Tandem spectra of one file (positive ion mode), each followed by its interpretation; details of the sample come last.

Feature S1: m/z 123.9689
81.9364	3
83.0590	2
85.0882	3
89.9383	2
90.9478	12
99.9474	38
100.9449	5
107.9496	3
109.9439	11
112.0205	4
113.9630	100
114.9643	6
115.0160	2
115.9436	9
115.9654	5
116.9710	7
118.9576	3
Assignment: Reads as inorganic or metal-containing ion. Elutes at 278 s.

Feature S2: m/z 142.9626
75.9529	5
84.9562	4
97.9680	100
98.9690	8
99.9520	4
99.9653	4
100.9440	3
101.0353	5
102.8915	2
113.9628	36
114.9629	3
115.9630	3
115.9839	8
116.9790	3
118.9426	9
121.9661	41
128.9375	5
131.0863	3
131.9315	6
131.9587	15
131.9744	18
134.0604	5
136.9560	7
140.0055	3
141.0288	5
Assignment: Reads as inorganic or metal-containing ion. Elutes at 223 s.

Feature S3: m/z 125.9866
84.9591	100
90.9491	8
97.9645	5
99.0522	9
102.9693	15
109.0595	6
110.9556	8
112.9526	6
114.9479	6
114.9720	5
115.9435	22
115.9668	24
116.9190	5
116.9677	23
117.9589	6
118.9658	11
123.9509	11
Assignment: Reads as inorganic or metal-containing ion. Elutes at 289 s.

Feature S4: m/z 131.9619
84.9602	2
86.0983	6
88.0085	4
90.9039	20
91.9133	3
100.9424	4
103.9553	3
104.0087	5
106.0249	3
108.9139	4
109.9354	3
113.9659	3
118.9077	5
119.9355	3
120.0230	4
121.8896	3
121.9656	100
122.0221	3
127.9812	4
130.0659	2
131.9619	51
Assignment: Reads as inorganic or metal-containing ion. Elutes at 251 s.

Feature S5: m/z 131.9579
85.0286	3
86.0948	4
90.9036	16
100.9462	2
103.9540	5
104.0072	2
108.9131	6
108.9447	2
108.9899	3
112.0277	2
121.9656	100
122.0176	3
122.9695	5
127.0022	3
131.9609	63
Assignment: Reads as inorganic or metal-containing ion. Elutes at 325 s.

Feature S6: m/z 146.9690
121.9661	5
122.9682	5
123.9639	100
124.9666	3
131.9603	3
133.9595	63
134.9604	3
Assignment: Reads as inorganic or metal-containing ion. Elutes at 364 s.

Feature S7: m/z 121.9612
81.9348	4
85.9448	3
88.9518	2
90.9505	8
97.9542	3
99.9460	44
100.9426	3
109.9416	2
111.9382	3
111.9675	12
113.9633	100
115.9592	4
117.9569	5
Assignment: Reads as inorganic or metal-containing ion. Elutes at 326 s.

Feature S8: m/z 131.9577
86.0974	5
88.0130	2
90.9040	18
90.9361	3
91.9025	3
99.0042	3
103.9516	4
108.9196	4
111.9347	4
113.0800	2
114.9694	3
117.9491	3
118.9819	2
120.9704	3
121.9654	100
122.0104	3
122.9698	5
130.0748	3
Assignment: Reads as inorganic or metal-containing ion. Elutes at 233 s.

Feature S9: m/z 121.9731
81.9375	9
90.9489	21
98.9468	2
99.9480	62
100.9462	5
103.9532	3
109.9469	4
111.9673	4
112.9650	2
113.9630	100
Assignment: Reads as inorganic or metal-containing ion. Elutes at 314 s.

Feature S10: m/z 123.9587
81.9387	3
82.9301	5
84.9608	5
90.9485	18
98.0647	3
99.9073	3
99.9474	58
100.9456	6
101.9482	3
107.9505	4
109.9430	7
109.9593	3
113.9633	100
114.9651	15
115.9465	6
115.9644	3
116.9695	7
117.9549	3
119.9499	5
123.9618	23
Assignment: Reads as inorganic or metal-containing ion. Elutes at 260 s.

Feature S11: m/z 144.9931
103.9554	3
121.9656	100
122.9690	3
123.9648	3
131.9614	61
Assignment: Reads as inorganic or metal-containing ion. Elutes at 362 s.

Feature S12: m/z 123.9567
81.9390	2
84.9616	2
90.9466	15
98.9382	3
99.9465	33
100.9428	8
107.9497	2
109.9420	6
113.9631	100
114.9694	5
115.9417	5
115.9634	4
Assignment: Reads as inorganic or metal-containing ion. Elutes at 323 s.

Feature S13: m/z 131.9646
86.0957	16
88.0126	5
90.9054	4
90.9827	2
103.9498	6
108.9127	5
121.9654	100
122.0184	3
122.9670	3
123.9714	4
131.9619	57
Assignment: Reads as inorganic or metal-containing ion. Elutes at 222 s.

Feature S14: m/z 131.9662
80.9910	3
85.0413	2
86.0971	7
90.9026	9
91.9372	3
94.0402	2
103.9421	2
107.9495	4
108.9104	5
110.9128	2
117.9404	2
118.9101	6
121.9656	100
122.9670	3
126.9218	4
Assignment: Reads as inorganic or metal-containing ion. Elutes at 268 s.

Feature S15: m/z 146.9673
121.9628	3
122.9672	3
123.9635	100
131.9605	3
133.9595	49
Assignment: Reads as inorganic or metal-containing ion. Elutes at 274 s.

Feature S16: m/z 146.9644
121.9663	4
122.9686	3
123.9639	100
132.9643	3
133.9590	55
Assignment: Reads as inorganic or metal-containing ion. Elutes at 328 s.

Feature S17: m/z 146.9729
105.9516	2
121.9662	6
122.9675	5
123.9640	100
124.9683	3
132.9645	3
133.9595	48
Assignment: Reads as inorganic or metal-containing ion. Elutes at 279 s.

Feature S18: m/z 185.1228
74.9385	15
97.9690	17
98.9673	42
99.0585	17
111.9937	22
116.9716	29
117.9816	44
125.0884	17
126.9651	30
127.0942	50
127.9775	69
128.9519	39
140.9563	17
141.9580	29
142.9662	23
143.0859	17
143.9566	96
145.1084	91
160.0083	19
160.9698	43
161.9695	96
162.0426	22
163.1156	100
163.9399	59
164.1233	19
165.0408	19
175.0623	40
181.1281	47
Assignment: No confident match or formula. Elutes at 233 s.

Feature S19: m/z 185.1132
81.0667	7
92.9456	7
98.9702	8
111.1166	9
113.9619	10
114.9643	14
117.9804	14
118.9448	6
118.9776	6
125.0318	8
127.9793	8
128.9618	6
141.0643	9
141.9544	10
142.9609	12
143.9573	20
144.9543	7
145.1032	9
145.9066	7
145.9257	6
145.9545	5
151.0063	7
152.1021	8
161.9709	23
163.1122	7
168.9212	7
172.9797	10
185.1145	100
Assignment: Not annotated. Elutes at 258 s.

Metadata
Instrument: maXis
Study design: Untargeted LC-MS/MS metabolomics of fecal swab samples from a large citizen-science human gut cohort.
Sample: run type: blank
Data set: AmericanGut3K dataset
Keywords: Fecal
